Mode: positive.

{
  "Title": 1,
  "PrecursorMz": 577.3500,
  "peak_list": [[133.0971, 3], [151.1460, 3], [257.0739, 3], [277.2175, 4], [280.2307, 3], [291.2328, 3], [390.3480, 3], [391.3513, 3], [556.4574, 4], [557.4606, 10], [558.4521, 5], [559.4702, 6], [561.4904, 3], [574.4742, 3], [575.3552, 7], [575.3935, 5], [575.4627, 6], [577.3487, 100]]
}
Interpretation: Ion formula probably C34H50NaO6+. Another ion of the same compound would help confirm this. tR 658 s.

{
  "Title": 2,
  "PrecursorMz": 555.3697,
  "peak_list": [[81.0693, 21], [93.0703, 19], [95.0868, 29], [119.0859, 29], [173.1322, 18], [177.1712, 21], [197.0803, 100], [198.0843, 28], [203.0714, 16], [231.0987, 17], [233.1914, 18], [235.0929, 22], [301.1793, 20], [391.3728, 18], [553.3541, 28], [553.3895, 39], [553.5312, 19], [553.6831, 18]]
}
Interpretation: Ion formula probably C34H51O6+. This scan alone may not settle the call. tR 658 s.

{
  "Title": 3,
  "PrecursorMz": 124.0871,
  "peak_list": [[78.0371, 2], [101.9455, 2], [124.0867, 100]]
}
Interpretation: Ion formula probably C6H10N3+. This scan alone may not settle the call. tR 664 s.

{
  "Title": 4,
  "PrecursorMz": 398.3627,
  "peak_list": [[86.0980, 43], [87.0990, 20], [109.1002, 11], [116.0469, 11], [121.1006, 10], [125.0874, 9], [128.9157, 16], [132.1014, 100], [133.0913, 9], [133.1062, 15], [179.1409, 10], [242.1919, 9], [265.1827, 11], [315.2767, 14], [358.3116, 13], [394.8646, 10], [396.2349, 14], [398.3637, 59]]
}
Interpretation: [M+H]+ of C24H47NO3; a weak lead is 4-methyl-2-(octadecanoylamino)pentanoic acid, CCCCCCCCCCCCCCCCCC(=O)NC(CC(C)C)C(=O)O or something close to it. tR 666 s.

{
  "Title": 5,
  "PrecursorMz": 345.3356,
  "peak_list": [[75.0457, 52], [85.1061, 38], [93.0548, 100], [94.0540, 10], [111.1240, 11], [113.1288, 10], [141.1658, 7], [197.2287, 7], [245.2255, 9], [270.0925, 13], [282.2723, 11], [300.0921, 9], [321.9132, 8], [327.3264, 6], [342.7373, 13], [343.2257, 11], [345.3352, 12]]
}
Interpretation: The ion is C21H45O3+. This scan alone may not settle the call. Much of the strong signal is not assigned to this ion. tR 667 s.

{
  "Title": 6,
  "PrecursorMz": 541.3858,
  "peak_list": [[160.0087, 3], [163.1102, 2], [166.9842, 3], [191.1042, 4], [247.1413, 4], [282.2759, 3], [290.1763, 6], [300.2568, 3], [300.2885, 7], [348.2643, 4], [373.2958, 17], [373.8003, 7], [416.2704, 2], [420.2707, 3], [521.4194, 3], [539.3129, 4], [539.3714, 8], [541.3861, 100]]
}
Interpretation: Ion formula probably C34H53O5+. This scan alone may not settle the call. tR 668 s.

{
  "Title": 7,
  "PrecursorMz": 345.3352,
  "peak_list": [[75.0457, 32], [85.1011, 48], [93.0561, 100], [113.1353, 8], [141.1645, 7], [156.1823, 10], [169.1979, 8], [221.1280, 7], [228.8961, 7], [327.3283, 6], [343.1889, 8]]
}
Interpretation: The ion is C21H45O3+. This scan alone may not settle the call. tR 669 s.

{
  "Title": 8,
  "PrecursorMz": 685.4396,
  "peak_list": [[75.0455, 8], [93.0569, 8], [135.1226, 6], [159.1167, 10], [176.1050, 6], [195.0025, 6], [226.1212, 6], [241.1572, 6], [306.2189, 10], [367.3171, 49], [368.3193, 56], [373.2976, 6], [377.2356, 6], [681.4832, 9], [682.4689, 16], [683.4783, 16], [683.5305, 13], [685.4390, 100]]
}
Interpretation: Low-mass fragments fit 159.1167 C12H15+. Formula: undetermined. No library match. tR 671 s.

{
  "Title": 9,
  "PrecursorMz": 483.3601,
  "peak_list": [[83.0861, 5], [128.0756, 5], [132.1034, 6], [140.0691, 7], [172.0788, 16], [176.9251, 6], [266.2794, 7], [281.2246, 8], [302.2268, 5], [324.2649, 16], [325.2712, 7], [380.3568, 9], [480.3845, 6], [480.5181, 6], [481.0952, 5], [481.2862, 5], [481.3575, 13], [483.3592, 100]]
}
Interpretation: Low-mass fragments fit 83.0861 C6H11+. Formula: undetermined. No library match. tR 672 s.

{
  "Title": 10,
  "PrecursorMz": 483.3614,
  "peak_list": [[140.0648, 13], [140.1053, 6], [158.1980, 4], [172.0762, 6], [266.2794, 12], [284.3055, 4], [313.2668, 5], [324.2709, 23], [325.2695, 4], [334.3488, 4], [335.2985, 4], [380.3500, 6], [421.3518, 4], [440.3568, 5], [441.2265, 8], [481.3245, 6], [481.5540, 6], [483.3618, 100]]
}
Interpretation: Neutral losses: HNCO to 440.3568. Formula: undetermined. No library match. tR 674 s.

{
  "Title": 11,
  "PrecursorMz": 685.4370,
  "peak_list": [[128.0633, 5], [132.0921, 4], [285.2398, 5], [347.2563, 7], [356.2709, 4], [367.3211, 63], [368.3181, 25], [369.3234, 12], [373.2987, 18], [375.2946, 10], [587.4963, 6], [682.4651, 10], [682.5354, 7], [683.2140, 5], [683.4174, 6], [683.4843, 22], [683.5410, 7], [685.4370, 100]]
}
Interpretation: Ion formula probably C42H63NaO4P+. Another ion of the same compound would help confirm this. tR 674 s.

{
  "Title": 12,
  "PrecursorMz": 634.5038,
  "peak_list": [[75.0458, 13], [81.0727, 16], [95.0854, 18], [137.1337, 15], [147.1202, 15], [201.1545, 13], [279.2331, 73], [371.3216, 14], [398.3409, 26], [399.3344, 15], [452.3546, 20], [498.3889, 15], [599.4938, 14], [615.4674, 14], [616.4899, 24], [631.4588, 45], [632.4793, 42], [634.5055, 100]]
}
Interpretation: Ion formula probably C38H68NO6+. tR 674 s.

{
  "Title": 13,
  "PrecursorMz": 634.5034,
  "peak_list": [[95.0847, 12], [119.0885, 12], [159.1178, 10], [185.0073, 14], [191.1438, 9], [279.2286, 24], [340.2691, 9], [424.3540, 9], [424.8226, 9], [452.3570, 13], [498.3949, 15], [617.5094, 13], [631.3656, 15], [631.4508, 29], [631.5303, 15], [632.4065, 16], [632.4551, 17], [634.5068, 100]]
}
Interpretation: Ion formula probably C38H68NO6+. This scan alone may not settle the call. tR 675 s.

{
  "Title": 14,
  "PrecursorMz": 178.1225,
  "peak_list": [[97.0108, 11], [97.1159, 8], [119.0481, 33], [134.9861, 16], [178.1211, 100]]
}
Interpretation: Neutral losses: C3H9N to 119.0481. Ion formula probably C11H16NO+. tR 676 s.

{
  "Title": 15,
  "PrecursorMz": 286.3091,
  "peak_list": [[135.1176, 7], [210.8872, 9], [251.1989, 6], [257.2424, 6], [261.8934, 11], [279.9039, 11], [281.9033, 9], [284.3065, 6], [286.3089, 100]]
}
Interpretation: Ion formula probably C18H40NO+. This scan alone may not settle the call. tR 676 s.

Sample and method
Source: Mus musculus
Instrument: maXis
Antibiotics: none
Method: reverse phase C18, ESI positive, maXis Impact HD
Health: NASH driven HCC, TGFbrko
Strain: FVB
Treatment: high-fat diet
Time: 5 months
Extract: ethanol-water (9:1)
Material: feces
Project: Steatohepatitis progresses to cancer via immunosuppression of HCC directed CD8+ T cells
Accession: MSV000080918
